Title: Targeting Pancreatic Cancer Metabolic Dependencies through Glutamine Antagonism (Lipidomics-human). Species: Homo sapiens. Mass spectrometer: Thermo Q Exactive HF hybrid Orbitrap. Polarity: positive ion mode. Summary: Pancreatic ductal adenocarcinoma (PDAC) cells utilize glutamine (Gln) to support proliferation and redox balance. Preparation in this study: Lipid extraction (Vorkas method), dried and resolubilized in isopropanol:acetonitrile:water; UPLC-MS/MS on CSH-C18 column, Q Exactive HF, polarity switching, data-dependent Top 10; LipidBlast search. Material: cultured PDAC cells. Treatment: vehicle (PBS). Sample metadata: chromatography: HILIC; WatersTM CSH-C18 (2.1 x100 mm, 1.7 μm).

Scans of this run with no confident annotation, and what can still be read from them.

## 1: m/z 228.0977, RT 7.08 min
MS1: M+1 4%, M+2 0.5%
228.098(49%) <precursor>;
212.840(12%);
210.088(9%) <C9H12N3O3+>;
182.092(60%) <C8H12N3O2+>;
156.077(62%) <C6H10N3O2+>;
110.072(100%) <C5H8N3+>;
95.061(5%) <C5H7N2+>;
93.046(11%) <C5H5N2+>;
83.061(20%) <C4H7N2+>
Result: [M+H]+ of C9H13N3O4; probably 2-(1-carboxyethylamino)-3-(1H-imidazol-5-yl)propanoic acid, CC(NC(Cc1cnc[nH]1)C(=O)O)C(=O)O or a near isomer. Likely class: Carboxylic acids and derivatives.

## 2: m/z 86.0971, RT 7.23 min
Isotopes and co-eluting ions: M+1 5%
86.097(98%) <precursor>;
71.074(100%);
58.066(8%) <C3H8N+>;
56.050(15%) <C3H6N+>;
54.007(6%)
Result: Best ion formula, uncertain: C5H12N+.
Chance of each structure: n,n,n-trimethylethenaminium, C=C[N+](C)(C)C as [M]+ (0.17); diethyl(methanidylidene)azanium, [CH-]=[N+](CC)CC as [M+H]+ (0.07); N-ethenyl-N-methylethanamine, C=CN(C)CC as [M+H]+ (0.03); other (0.73)

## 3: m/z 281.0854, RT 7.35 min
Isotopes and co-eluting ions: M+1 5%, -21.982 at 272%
281.085(100%) <precursor>;
176.854(3%);
149.043(36%) <C4H6N4NaO+>;
64.923(3%)
Result: Best ion formula, uncertain: C9H14N4NaO5+.
Chance of each structure for C9H14N4O5 [M+Na]+: Acadesine, NC(=O)c1ncn(C2OC(CO)C(O)C2O)c1N (0.44); other (0.56)

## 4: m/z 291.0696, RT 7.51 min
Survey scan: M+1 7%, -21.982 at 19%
291.070(26%) <precursor>;
159.028(100%) <C5H4N4NaO+>;
86.971(2%);
53.997(2%)
Result: Best ion formula, uncertain: C10H12N4NaO5+.
Chance of each structure for C10H12N4O5 [M+Na]+: Inosine, O=c1nc[nH]c2c1ncn2C1OC(CO)C(O)C1O (0.38); other (0.62)

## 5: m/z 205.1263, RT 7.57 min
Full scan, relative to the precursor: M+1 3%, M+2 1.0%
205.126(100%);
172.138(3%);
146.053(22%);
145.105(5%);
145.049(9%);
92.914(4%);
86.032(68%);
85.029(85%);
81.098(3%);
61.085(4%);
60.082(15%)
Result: The ion is C9H18NO4+. Likely class: Carboxylic acids and derivatives. What was isolated is the M+1 isotope of that ion.

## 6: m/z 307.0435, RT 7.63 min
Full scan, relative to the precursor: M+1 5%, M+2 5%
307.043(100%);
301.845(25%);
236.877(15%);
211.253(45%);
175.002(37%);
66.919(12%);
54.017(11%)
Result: The ion is C10H12KN4O5+. This ion alone may not settle the call.

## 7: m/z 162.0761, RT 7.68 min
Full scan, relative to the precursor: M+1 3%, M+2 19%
162.076(10%) <precursor>;
130.050(29%) <C5H8NO3+>;
116.071(55%) <C5H10NO2+>;
84.045(100%) <C4H6NO+>;
56.050(21%) <C3H6N+>
Result: [M+H]+ of C6H11NO4, probably Glutamic acid gamma methyl ester, COC(=O)CCC(N)C(=O)O. Likely class: Carboxylic acids and derivatives.
Chance of each structure for C6H11NO4 [M+H]+: Glutamic acid gamma methyl ester, COC(=O)CCC(N)C(=O)O (0.86); other (0.14)

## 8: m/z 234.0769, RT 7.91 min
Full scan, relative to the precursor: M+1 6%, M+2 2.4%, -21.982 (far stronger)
234.077(100%) <precursor>;
144.993(96%) <C3H6NaO3S+>;
112.074(18%) <C4H11NNaO+>;
74.934(5%)
Result: Best ion formula, uncertain: C7H17NNaO4S+. Likely class: Organic sulfonic acids and derivatives.
Chance of each structure for C7H17NO4S [M+Na]+: C[N+](C)(CCO)CCCS(=O)(=O)[O-] (0.11); other (0.89)
